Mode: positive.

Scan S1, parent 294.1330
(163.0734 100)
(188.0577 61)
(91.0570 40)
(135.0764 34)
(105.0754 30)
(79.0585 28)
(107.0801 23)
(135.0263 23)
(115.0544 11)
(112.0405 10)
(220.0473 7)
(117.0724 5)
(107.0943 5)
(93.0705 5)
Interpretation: Ion formula probably C15H20NO5+. Much of the strong signal is not assigned to this ion. Retention time: 18.3 min.

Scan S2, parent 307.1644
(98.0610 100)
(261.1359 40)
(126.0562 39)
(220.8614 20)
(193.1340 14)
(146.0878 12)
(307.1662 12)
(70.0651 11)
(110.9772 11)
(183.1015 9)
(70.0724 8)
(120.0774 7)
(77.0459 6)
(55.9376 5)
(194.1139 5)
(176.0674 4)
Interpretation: Ion formula probably C16H23N2O4+. Confidence 0.55. Retention time: 18.3 min.
Peak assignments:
- 307.1662 = C16H23N2O4+ precursor
- 261.1359 = C15H19NO3+•
- 193.1340 = C11H17N2O+ loss of C5H6O3
- 183.1015 = C10H15O3+ loss of C6H8N2O
- 126.0562 = C6H8NO2+ loss of C10H15NO2
- 98.0610 = C5H8NO+
- 70.0651 = C4H8N+

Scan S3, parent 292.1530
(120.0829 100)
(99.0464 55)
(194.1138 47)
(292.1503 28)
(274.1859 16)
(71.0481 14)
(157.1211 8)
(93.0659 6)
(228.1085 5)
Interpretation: Ion formula probably C16H22NO4+. A better scan would help confirm this. Much of the strong signal is not assigned to this ion. Retention time: 18.3 min.

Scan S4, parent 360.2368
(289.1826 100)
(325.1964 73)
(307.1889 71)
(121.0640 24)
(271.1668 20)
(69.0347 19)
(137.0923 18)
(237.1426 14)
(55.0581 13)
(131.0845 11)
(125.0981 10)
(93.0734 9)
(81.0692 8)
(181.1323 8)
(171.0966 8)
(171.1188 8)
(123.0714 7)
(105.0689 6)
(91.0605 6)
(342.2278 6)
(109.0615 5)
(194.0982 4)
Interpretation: The ion is C18H34NO6+. Retention time: 18.3 min.

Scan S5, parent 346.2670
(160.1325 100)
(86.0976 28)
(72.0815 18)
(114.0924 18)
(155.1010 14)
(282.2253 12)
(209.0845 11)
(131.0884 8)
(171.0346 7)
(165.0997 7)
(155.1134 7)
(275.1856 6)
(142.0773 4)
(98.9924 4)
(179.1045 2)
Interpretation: Fragments with one fitting formula: 114.0924 C6H12NO+, 86.0976 C5H12N+, 72.0815 C4H10N+. Often a marker: 86.0976 (leucine or isoleucine immonium); isomers are possible. Retention time: 18.4 min.

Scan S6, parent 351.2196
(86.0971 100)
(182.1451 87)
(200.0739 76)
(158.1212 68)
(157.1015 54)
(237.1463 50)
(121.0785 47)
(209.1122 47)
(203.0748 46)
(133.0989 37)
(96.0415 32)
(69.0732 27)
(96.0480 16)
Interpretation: Fragments with one fitting formula: 157.1015 C12H13+, 86.0971 C5H12N+. Often a marker: 86.0971 (leucine or isoleucine immonium); isomers are possible. Retention time: 18.3 min.

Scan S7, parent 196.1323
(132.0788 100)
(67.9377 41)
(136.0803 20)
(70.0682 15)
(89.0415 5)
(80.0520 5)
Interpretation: Ion formula probably C11H18NO2+. Much of the strong signal is not assigned to this ion. Retention time: 18.2 min.

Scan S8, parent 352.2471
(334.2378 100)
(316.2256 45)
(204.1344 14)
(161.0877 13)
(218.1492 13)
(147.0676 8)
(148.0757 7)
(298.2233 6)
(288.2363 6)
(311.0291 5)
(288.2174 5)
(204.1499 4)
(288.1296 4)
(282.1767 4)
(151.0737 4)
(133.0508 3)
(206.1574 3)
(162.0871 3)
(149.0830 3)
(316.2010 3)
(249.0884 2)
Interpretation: Likely formula C20H33NO4 ([M+H]+, ion C20H34NO4+). Confidence 0.80. Retention time: 18.2 min.
Peak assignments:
- 334.2378 = C20H32NO3+ loss of H2O
- 316.2256 = C20H30NO2+ loss of 2 H2O
- 288.2174 = C15H30NO4+ loss of C5H4
- 148.0757 = C9H10NO+

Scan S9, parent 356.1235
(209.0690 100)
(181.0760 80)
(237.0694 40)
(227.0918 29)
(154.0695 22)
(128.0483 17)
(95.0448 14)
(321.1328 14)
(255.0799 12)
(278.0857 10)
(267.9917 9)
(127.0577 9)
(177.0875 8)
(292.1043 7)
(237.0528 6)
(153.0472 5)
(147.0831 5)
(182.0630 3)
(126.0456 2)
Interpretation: Ion formula probably C18H18N3O5+. Confidence 0.73. Retention time: 18.2 min.
Peak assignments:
- 255.0799 = C17H9N3+•
- 209.0690 = C10H11NO4+•
- 181.0760 = C12H9N2+ loss of C6H9NO5
Candidates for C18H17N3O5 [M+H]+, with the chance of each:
- COC(=O)C1(C#N)C(c2ccoc2)C(C(N)=O)N2C=C(C(C)=O)C=CC21 (8%)
- O=C(O)CCC(NC(=O)C1=CC=CC2=Nc3ccccc3NC12)C(=O)O (in silico) (8%)
- not listed (84%)

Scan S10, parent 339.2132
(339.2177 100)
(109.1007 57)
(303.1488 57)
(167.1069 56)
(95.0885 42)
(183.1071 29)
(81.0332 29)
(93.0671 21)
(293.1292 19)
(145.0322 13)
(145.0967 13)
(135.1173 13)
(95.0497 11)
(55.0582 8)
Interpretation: Fragments with one fitting formula: 145.0967 C6H13N2O2+, 135.1173 C10H15+, 109.1007 C8H13+, 95.0497 C6H7O+. Retention time: 18.2 min.

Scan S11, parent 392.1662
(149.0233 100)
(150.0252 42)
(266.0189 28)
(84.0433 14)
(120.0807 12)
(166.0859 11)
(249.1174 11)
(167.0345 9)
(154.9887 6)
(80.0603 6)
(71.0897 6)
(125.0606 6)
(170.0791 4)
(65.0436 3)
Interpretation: Fragments with one fitting formula: 125.0606 C7H9O2+, 120.0807 C8H10N+. Retention time: 18.4 min.

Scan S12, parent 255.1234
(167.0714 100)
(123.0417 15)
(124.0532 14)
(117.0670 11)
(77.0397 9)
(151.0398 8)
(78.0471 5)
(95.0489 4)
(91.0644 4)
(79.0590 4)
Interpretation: Candidate ion formulas, none certain: C13H19O5+, score 0.14. Fragments with one fitting formula: 77.0397 C6H5+. Retention time: 18.1 min.

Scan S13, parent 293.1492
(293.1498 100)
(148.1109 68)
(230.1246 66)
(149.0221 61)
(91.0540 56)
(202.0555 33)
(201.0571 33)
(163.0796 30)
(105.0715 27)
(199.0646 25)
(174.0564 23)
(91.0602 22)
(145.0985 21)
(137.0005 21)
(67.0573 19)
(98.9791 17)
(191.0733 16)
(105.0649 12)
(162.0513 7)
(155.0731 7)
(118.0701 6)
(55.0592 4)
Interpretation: Fragments with one fitting formula: 105.0649 C3H9N2O2+, 91.0540 C7H7+. Often a marker: 91.0540 (benzyl or tropylium); isomers are possible. Retention time: 18.2 min.

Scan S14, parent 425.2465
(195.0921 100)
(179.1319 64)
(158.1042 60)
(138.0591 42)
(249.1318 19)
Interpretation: Candidate ion formulas, none certain: C22H37N2O4S+, score 0.09. Retention time: 18.3 min.

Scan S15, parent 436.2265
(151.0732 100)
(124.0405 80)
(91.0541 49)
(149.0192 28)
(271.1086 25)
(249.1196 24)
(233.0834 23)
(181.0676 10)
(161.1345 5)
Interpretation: Fragments with one fitting formula: 124.0405 C6H6NO2+, 91.0541 C7H7+. Often a marker: 91.0541 (benzyl or tropylium); isomers are possible. Retention time: 18.2 min.

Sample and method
Source given for the study: vinegar
Acquired on: Agilent 5977B,  TripleTOF5600
Material: commercial vinegar
Study: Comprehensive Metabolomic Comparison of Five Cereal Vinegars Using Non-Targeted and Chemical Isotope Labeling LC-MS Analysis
Keywords: GC-MS, LC-MS
